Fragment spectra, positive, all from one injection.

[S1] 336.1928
strong (>30%): 120.081 129.103 [C6H13N2O+] 143.118 [C7H15N2O+] 159.091 [C10H11N2+]
medium (5-30%): 70.065 [C4H8N+] 72.081 [C4H10N+] 84.081 [C5H10N+] 86.097 [C5H12N+] 103.054 [C8H7+] 110.071 [C5H8N3+] 130.066 [C9H8N+] 132.081 [C9H10N+] 136.076 [C8H10NO+] 144.078 166.086 [C9H12NO2+] 170.061 [C11H8NO+] 180.101 192.101 [C11H14NO2+]
Best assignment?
[M+H]+ of C17H25N3O4; a weak lead is Ala-Val-Phe, CC(N)C(=O)NC(C(=O)NC(Cc1ccccc1)C(=O)O)C(C)C or something close to it. Retention time: 2.7 min.
Structure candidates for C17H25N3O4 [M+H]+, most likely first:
Gly-Leu-Phe, CC(C)CC(NC(=O)CN)C(=O)NC(Cc1ccccc1)C(=O)O: 0.14
Ala-Val-Phe, CC(N)C(=O)NC(C(=O)NC(Cc1ccccc1)C(=O)O)C(C)C: 0.06
Val-Ala-Phe, CC(NC(=O)C(N)C(C)C)C(=O)NC(Cc1ccccc1)C(=O)O: 0.06
Leu-Gly-Phe, CC(C)CC(N)C(=O)NCC(=O)NC(Cc1ccccc1)C(=O)O: 0.03
none of these: 0.71

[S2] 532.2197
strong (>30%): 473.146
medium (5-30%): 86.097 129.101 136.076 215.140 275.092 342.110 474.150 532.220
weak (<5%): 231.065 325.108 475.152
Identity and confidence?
Mass differences fit C3H9N to 473.146. By mass alone: 86.097 C5H12N+. Retention time: 2.7 min.

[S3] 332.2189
strong (>30%): 86.097 [C5H12N+] 173.129 [C8H17N2O2+]
medium (5-30%): 120.081 128.107 [C7H14NO+] 129.102 [C6H13N2O+] 174.132
weak (<5%): 84.082 [C5H10N+]
Annotation?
[M+H]+ of C15H29N3O5; a weak lead is Ser-Ile-Leu, CCC(C)C(NC(=O)C(N)CO)C(=O)NC(CC(C)C)C(=O)O or something close to it. Likely class: Carboxylic acids and derivatives. Retention time: 2.8 min.
Structure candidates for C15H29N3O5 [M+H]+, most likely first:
Ser-Ile-Ile, CCC(C)C(NC(=O)C(NC(=O)C(N)CO)C(C)CC)C(=O)O: 0.16
Ser-Ile-Leu, CCC(C)C(NC(=O)C(N)CO)C(=O)NC(CC(C)C)C(=O)O: 0.10
Ser-Leu-Leu, CC(C)CC(NC(=O)C(CC(C)C)NC(=O)C(N)CO)C(=O)O: 0.04
Ser-Leu-Ile, CCC(C)C(NC(=O)C(CC(C)C)NC(=O)C(N)CO)C(=O)O: 0.04
none of these: 0.66

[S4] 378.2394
strong (>30%): 86.097 [C5H12N+] 120.081 172.115 185.166 [C10H21N2O+]
medium (5-30%): 72.082 [C4H10N+] 84.081 [C5H10N+] 104.052 121.084 129.103 [C6H13N2O+] 166.086 [C9H12NO2+] 169.135 [C9H17N2O+] 176.108 [C11H14NO+] 180.102 [C10H14NO2+] 187.145 [C9H19N2O2+] 217.137 221.127 [C12H17N2O2+] 229.156 [C11H21N2O3+] 279.172 [C15H23N2O3+ loss of C5H9NO]
What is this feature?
[M+H]+ of C20H31N3O4; a weak lead is Val-Leu-Phe, CC(C)CC(NC(=O)C(N)C(C)C)C(=O)NC(Cc1ccccc1)C(=O)O or something close to it. Likely class: Polypeptides. Retention time: 3.1 min.

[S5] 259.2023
strong (>30%): 86.097 [C5H12N+]
medium (5-30%): 69.071 84.083 87.100 116.070 [C5H10NO2+] 120.079 124.076 [C7H10NO+] 132.083 134.093 138.094 146.119 180.103
weak (<5%): 83.085 [C6H11+] 129.072 133.088 167.085 168.099 185.101
What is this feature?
Ion C13H27N2O3+, likely [M+H]+ of C13H26N2O3; structure open. A better scan would help confirm this. Retention time: 3.1 min.

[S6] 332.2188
strong (>30%): 86.097 [C5H12N+] 173.129 [C8H17N2O2+]
medium (5-30%): 84.081 [C5H10N+] 110.072 [C5H8N3+] 120.081 128.108 [C7H14NO+] 129.103 [C6H13N2O+] 132.102 [C6H14NO2+] 174.131 201.123 [C9H17N2O3+]
weak (<5%): 180.102 [C10H14NO2+]
Best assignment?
[M+H]+ of C15H29N3O5; a weak lead is Ser-Ile-Leu, CCC(C)C(NC(=O)C(N)CO)C(=O)NC(CC(C)C)C(=O)O or something close to it. Likely class: Carboxylic acids and derivatives. Retention time: 2.8 min.
Structure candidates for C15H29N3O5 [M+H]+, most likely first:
Ser-Ile-Ile, CCC(C)C(NC(=O)C(NC(=O)C(N)CO)C(C)CC)C(=O)O: 0.16
Ser-Ile-Leu, CCC(C)C(NC(=O)C(N)CO)C(=O)NC(CC(C)C)C(=O)O: 0.10
Ser-Leu-Leu, CC(C)CC(NC(=O)C(CC(C)C)NC(=O)C(N)CO)C(=O)O: 0.04
Ser-Leu-Ile, CCC(C)C(NC(=O)C(CC(C)C)NC(=O)C(N)CO)C(=O)O: 0.04
none of these: 0.66

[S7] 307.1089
strong (>30%): 261.103 [C17H13N2O+ loss of CH2O2]
medium (5-30%): 136.076 [C8H10NO+] 138.091 164.071 [C9H10NO2+] 180.102 262.107 307.109 [C18H15N2O3+ (precursor)]
weak (<5%): 123.044 [C7H7O2+] 142.065 [C10H8N+]
What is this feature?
Ion C18H15N2O3+, likely [M+H]+ of C18H14N2O3; structure open. Retention time: 3.1 min.

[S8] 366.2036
strong (>30%): 120.081 207.113 [C11H15N2O2+]
medium (5-30%): 84.082 86.096 [C5H12N+] 87.056 121.084 129.103 [C6H13N2O+] 136.076 [C8H10NO+] 144.081 [C10H10N+] 162.092 [C10H12NO+] 173.128 [C8H17N2O2+] 208.116
weak (<5%): 110.070 [C5H8N3+] 133.065 [C9H9O+] 180.102 [C10H14NO2+]
Which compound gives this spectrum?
Ion C18H28N3O5+, likely [M+H]+ of C18H27N3O5; structure open. Likely class: Polypeptides. Retention time: 3.0 min.
Structure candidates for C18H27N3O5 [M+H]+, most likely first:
Ser-Phe-Leu, CC(C)CC(NC(=O)C(Cc1ccccc1)NC(=O)C(N)CO)C(=O)O: 0.23
Ser-Phe-Ile, CCC(C)C(NC(=O)C(Cc1ccccc1)NC(=O)C(N)CO)C(=O)O: 0.15
none of these: 0.62

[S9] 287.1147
strong (>30%): 172.087 [C10H10N3+] 173.107 [C11H13N2+] 198.066 [C11H8N3O+ loss of C3H7NO2] 216.077 [C11H10N3O2+ loss of C3H5NO] 243.088 [C12H11N4O2+ loss of C2H4O] 287.115 [C14H15N4O3+ (precursor)]
medium (5-30%): 145.076 [C9H9N2+] 157.074 158.084 174.111 189.103 [C11H13N2O+ loss of C3H2N2O2] 190.098 [C10H12N3O+ loss of C4H3NO2] 198.103 [C12H12N3+ loss of C2H3NO3] 200.082 [C11H10N3O+ loss of C3H5NO2] 216.113 [C12H14N3O+ loss of C2HNO2] 244.106 269.104 [C14H13N4O2+ loss of H2O]
weak (<5%): 217.080
What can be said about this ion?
Likely 10-(2-hydroxyethyl)-7,8-dimethylbenzo[g]pteridine-2,4-dione, Cc1cc2nc3c(=O)[nH]c(=O)nc-3n(CCO)c2cc1C (C14H14N4O3, [M+H]+). Likely class: Pteridines and derivatives. Retention time: 2.8 min.
Structure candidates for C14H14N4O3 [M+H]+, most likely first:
10-(2-hydroxyethyl)-7,8-dimethylbenzo[g]pteridine-2,4-dione, Cc1cc2nc3c(=O)[nH]c(=O)nc-3n(CCO)c2cc1C: 0.77
none of these: 0.23

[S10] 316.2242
strong (>30%): 86.097 [C5H12N+] 120.080 157.134 [C8H17N2O+]
medium (5-30%): 84.081 [C5H10N+] 110.072 [C5H8N3+] 129.102 [C6H13N2O+] 136.076 [C8H10NO+] 156.078
weak (<5%): 87.100 116.073 130.065 [C9H8N+] 132.102 [C6H14NO2+] 149.060 [C9H9O2+] 158.134 185.130 [C9H17N2O2+] 245.184 269.188
What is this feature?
[M+H]+ of C15H29N3O4; a weak lead is Ala-Leu-Ile, CCC(C)C(NC(=O)C(CC(C)C)NC(=O)C(C)N)C(=O)O or something close to it. Retention time: 2.7 min.

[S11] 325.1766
strong (>30%): 136.076 [C8H10NO+] 164.071 [C9H10NO2+]
medium (5-30%): 165.074 182.082 [C9H12NO3+]
weak (<5%): 126.092 [C7H12NO+]
Annotation?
Best ion formula, uncertain: C16H25N2O5+. The call may need more than this one scan. Retention time: 3.2 min.

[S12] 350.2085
strong (>30%): 120.081
medium (5-30%): 84.081 [C5H10N+] 86.097 [C5H12N+] 110.071 [C5H8N3+] 121.085 129.103 [C6H13N2O+] 157.134 [C8H17N2O+] 180.101 [C10H14NO2+] 191.117 [C11H15N2O+]
weak (<5%): 103.054 [C8H7+] 149.060 [C9H9O2+] 166.086 [C9H12NO2+]
What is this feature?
Ion C18H28N3O4+, likely [M+H]+ of C18H27N3O4; structure open. Retention time: 3.0 min.
Structure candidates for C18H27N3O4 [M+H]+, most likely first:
Phe-Ala-Ile, CCC(C)C(NC(=O)C(C)NC(=O)C(N)Cc1ccccc1)C(=O)O: 0.10
Ala-Phe-Leu, CC(C)CC(NC(=O)C(Cc1ccccc1)NC(=O)C(C)N)C(=O)O: 0.05
none of these: 0.85

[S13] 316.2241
strong (>30%): 86.097 [C5H12N+] 157.134 [C8H17N2O+]
medium (5-30%): 84.082 [C5H10N+] 87.101 110.071 [C5H8N3+] 120.081 129.102 [C6H13N2O+] 156.079
weak (<5%): 70.067 149.060 [C9H9O2+] 158.137 185.129 [C9H17N2O2+]
Annotation?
[M+H]+ of C15H29N3O4; a weak lead is Ala-Leu-Ile, CCC(C)C(NC(=O)C(CC(C)C)NC(=O)C(C)N)C(=O)O or something close to it. Retention time: 2.8 min.

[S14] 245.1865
strong (>30%): 86.097 [C5H12N+] 91.055 [C7H7+] 119.086 [C9H11+] 121.101 [C9H13+] 133.101 [C10H13+] 137.096 [C9H13O+] 149.097 [C10H13O+ loss of C2H12N2O2] 163.112 [C11H15O+ loss of CH10N2O2]
medium (5-30%): 72.082 [C4H10N+] 93.071 [C7H9+] 107.085 [C8H11+] 117.069 131.086 [C10H11+] 135.116 [C10H15+] 145.102 [C11H13+] 146.117 [C7H16NO2+ loss of C5H9NO] 161.098 191.107
Identity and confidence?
Ion C12H25N2O3+, likely [M+H]+ of C12H24N2O3; structure open. Likely class: Carboxylic acids and derivatives. A better scan would help confirm this. Retention time: 2.8 min.

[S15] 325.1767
strong (>30%): 136.076 [C8H10NO+] 164.071 [C9H10NO2+]
medium (5-30%): 124.076 [C7H10NO+] 165.074 182.082 [C9H12NO3+]
weak (<5%): 137.078
Which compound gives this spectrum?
Best ion formula, uncertain: C16H25N2O5+. The call may need more than this one scan. Retention time: 2.9 min.

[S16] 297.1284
strong (>30%): 84.081 [C5H10N+] 110.071 120.080 129.102 [C6H13N2O+] 136.077 180.102 [C10H14NO2+]
medium (5-30%): 86.098 91.054 [C7H7+] 104.053 [C4H10NS+] 112.088 116.072 119.049 [C8H7O+] 130.063 130.086 [C6H12NO2+] 175.085 181.104 239.149 279.171
What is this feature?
[M+H]+ of C14H20N2O3S; a weak lead is H-Phe-Met-OH, CSCCC(NC(=O)C(N)Cc1ccccc1)C(=O)O or something close to it. A better scan would help confirm this. Retention time: 2.6 min.
Structure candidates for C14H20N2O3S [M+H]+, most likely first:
H-Phe-Met-OH, CSCCC(NC(=O)C(N)Cc1ccccc1)C(=O)O: 0.54
none of these: 0.46

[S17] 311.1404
strong (>30%): 107.049 [C7H7O+] 130.065 [C9H8N+] 146.060 [C9H8NO+] 188.071 [C11H10NO2+] 234.092 [C16H12NO+ loss of C2H7NO2]
medium (5-30%): 84.081 [C5H10N+] 110.071 120.081 131.068 144.080 [C10H10N+] 158.060 [C10H8NO+] 189.073 200.071 [C12H10NO2+] 206.097 [C15H12N+] 235.095 236.106 [C16H14NO+ loss of C2H5NO2] 248.107 [C17H14NO+ loss of CH5NO2] 294.114 [C18H16NO3+ loss of NH3]
What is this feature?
[M+H]+ of C18H18N2O3; a weak lead is O=C(O)C(Cc1c[nH]c2ccccc12)NCc1ccc(O)cc1 or something close to it. Retention time: 2.8 min.
Structure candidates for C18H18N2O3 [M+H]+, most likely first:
O=C(O)C(Cc1c[nH]c2ccccc12)NCc1ccc(O)cc1: 0.28
O=C(O)C(Cc1c[nH]c2ccccc12)NCc1ccccc1O: 0.04
none of these: 0.68

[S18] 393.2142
strong (>30%): 86.097 [C5H12N+] 120.081 200.140 [C9H18N3O2+] 235.109 [C12H15N2O3+]
medium (5-30%): 110.071 [C5H8N3+] 121.084 129.102 [C6H13N2O+] 130.065 [C9H8N+] 141.102 [C7H13N2O+] 155.118 [C8H15N2O+] 166.086 [C9H12NO2+] 175.087 [C10H11N2O+] 180.103 [C10H14NO2+] 183.113 [C9H15N2O2+] 190.087 [C11H12NO2+] 201.123 [C9H17N2O3+] 217.098 [C12H13N2O2+] 234.125 [C12H16N3O2+]
Identity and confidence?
[M+H]+ of C19H28N4O5; a weak lead is Leu-Asn-Phe, CC(C)CC(N)C(=O)NC(CC(N)=O)C(=O)NC(Cc1ccccc1)C(=O)O or something close to it. Likely class: Polypeptides. Retention time: 3.0 min.

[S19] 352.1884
strong (>30%): 120.081 136.076 [C8H10NO+] 207.113 [C11H15N2O2+]
medium (5-30%): 84.045 [C4H6NO+] 84.081 [C5H10N+] 86.097 [C5H12N+] 110.071 [C5H8N3+] 121.064 [C8H9O+] 121.083 129.103 [C6H13N2O+] 130.086 [C6H12NO2+] 137.079 143.082 [C6H11N2O2+] 162.092 [C10H12NO+] 182.080 193.096 [C10H13N2O2+] 208.117 350.195
Which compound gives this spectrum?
Ion C17H26N3O5+, likely [M+H]+ of C17H25N3O5; structure open. Retention time: 2.6 min.

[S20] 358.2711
strong (>30%): 86.097 [C5H12N+] 199.181 [C11H23N2O+]
medium (5-30%): 84.082 [C5H10N+] 87.101 110.072 [C5H8N3+] 120.080 124.075 [C7H10NO+] 126.092 [C7H12NO+] 129.102 [C6H13N2O+] 136.076 [C8H10NO+] 144.083 146.060 [C9H8NO+] 159.091 [C10H11N2+] 180.103 [C10H14NO2+] 182.089 200.182 245.186 [C12H25N2O3+]
weak (<5%): 130.064 [C9H8N+]
Which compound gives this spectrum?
[M+H]+ of C18H35N3O4; a weak lead is Leu-Leu-Ile, CCC(C)C(NC(=O)C(CC(C)C)NC(=O)C(N)CC(C)C)C(=O)O or something close to it. Retention time: 3.1 min.
Structure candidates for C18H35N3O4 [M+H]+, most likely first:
Leu-leu-leu, CC(C)CC(N)C(=O)NC(CC(C)C)C(=O)NC(CC(C)C)C(=O)O: 0.13
Leu-Leu-Ile, CCC(C)C(NC(=O)C(CC(C)C)NC(=O)C(N)CC(C)C)C(=O)O: 0.04
Ile-Ile-Ile, CCC(C)C(N)C(=O)NC(C(=O)NC(C(=O)O)C(C)CC)C(C)CC: 0.03
none of these: 0.80

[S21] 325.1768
strong (>30%): 136.076 [C8H10NO+] 164.071 [C9H10NO2+]
medium (5-30%): 165.075 182.082 [C9H12NO3+]
weak (<5%): 137.080
Annotation?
Best ion formula, uncertain: C16H25N2O5+. The call may need more than this one scan. Retention time: 3.1 min.

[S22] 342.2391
strong (>30%): 86.097 [C5H12N+] 116.071 [C5H10NO2+] 129.103 [C6H13N2O+] 199.181 [C11H23N2O+]
medium (5-30%): 70.066 84.082 [C5H10N+] 87.100 110.071 [C5H8N3+] 112.086 120.080 130.086 [C6H12NO2+] 136.075 [C8H10NO+] 173.127 175.120 180.103 229.154 [C11H21N2O3+] 297.116 340.212
Which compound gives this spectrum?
Ion C17H32N3O4+, likely [M+H]+ of C17H31N3O4; structure open. A better scan would help confirm this. Retention time: 2.7 min.

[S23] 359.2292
strong (>30%): 84.082 [C5H10N+] 86.097 [C5H12N+] 110.071 [C5H8N3+] 116.071 [C5H10NO2+] 120.081 129.102 [C6H13N2O+] 141.102 [C7H13N2O+] 155.117 [C8H15N2O+] 183.114 [C9H15N2O2+] 200.140 [C9H18N3O2+] 229.156 [C11H21N2O3+]
medium (5-30%): 70.066 132.102 [C6H14NO2+] 136.075 [C8H10NO+] 156.080 [C11H10N+] 166.088 180.103 [C10H14NO2+] 214.107 [C10H16NO4+]
Annotation?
Best ion formula, uncertain: C16H31N4O5+. Retention time: 2.7 min.

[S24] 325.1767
strong (>30%): 136.076 [C8H10NO+] 164.071 [C9H10NO2+]
medium (5-30%): 83.086 [C6H11+] 120.081 124.076 [C7H10NO+] 126.091 [C7H12NO+] 137.060 [C8H9O2+] 137.078 165.056 165.073 182.081 [C9H12NO3+]
weak (<5%): 110.071
Identity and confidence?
Best ion formula, uncertain: C16H25N2O5+. The call may need more than this one scan. Retention time: 3.0 min.

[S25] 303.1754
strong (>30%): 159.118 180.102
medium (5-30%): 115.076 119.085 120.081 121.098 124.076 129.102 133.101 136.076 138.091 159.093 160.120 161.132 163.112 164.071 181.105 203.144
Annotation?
By mass alone: 161.132 C12H17+, 159.118 C12H15+, 133.101 C10H13+, 124.076 C7H10NO+, 119.085 C9H11+, 115.076 C6H11O2+. Tentative formulas, best first: C14H27N2O3S+ (97% of fragment height). Retention time: 3.1 min.

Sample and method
Organism or sample type: Homo sapiens
Mass spectrometer: maXis
Material: homogenized human fecal material
Method: positive polarity, maXis Q-TOF
Dataset: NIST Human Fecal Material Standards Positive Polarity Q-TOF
